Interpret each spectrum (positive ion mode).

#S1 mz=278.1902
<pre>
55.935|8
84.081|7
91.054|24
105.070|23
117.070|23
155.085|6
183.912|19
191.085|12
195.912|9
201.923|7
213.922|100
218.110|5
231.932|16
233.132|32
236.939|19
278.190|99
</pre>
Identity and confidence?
The ion is C20H24N+. tR 193 s.

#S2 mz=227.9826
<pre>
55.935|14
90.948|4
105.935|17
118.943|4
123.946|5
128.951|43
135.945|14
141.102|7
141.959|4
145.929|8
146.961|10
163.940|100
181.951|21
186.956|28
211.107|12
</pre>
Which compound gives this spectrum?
Reads as inorganic or metal-containing ion. tR 87 s.

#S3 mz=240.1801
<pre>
89.060|44 [C4H9O2+]
133.086|34
151.097|5 [C6H15O4+ (piece *OCCOCCOCCO)]
177.112|6 [C8H17O4+]
195.122|100 [C8H19O5+]
</pre>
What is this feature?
Likely 3,6,9,12-Tetraoxatetradecan-1-ol, CCOCCOCCOCCOCCO (C10H22O5, [M+NH4]+). Class: Organooxygen compounds. tR 74 s.
Chance of each structure for C10H22O5 [M+NH4]+: 3,6,9,12-Tetraoxatetradecan-1-ol, CCOCCOCCOCCOCCO (0.73); something else (0.27)

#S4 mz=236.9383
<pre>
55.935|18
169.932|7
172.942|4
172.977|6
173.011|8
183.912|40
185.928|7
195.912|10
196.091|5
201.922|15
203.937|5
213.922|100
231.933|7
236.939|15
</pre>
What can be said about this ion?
Reads as inorganic or metal-containing ion. tR 65 s.

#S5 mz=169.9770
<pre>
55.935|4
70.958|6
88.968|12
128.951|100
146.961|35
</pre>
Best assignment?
Reads as inorganic or metal-containing ion. tR 248 s.

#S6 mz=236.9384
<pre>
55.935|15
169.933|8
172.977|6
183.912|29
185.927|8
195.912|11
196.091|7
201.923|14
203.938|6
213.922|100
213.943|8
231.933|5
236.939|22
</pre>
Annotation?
Reads as inorganic or metal-containing ion. tR 93 s.

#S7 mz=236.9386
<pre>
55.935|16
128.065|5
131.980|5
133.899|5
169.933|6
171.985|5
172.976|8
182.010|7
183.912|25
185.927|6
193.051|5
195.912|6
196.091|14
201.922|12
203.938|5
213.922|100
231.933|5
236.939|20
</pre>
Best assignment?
Reads as inorganic or metal-containing ion. tR 259 s.

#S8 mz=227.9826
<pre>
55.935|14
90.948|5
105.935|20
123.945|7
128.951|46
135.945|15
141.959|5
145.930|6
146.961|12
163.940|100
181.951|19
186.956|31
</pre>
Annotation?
Reads as inorganic or metal-containing ion. tR 111 s.

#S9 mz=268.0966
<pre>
184.113|6 [C13H14N+]
203.894|5
212.107|10 [C14H14NO+]
226.912|5
268.097|100 [precursor]
</pre>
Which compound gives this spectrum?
The ion is C16H14NO3+. tR 276 s.
Chance of each structure for C16H15NO4 [M+H-H2O]+: Coumarin 343, O=C(O)c1cc2cc3c4c(c2oc1=O)CCCN4CCC3 (0.30); something else (0.70)

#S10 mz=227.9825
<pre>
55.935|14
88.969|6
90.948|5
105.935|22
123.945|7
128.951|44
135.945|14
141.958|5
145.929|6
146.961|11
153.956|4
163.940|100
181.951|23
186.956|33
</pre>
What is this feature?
Reads as inorganic or metal-containing ion. tR 217 s.

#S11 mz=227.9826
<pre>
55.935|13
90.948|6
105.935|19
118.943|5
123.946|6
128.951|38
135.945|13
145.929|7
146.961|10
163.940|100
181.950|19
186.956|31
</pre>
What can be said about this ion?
Reads as inorganic or metal-containing ion. tR 241 s.

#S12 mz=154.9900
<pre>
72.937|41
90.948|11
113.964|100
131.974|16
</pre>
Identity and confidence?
Reads as inorganic or metal-containing ion. tR 37 s.

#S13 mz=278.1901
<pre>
55.935|4
58.065|3 [C3H8N+]
84.081|7 [C5H10N+]
91.054|28 [C7H7+]
105.070|22 [C8H9+]
117.070|18 [C9H9+]
129.070|2 [C10H9+]
155.086|6 [C12H11+]
169.933|3
178.078|3
183.912|11
191.085|9 [C15H11+]
195.912|6
201.923|5
205.101|4 [C16H13+]
213.922|58
218.109|6 [C17H14+•]
231.933|9
233.132|37 [C18H17+]
236.938|11
278.190|100 [precursor]
</pre>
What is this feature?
The ion is C20H24N+. Class: Dibenzocycloheptenes. tR 91 s.

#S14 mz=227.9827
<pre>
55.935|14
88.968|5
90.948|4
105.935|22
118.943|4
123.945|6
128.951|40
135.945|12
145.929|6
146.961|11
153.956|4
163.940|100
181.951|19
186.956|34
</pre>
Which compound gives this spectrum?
Reads as inorganic or metal-containing ion. tR 288 s.

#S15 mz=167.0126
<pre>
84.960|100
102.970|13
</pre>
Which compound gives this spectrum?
Reads as inorganic or metal-containing ion. tR 227 s.

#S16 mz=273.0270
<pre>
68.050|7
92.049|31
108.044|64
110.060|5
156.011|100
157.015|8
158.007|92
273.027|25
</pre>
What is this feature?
No confident match or formula. tR 261 s.

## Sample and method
MS platform: Q Exactive
Sample metadata: run type: pooled QC; method: C18 positive mode Q Exactive
Dataset: Paenibacillus in spent coffee grounds
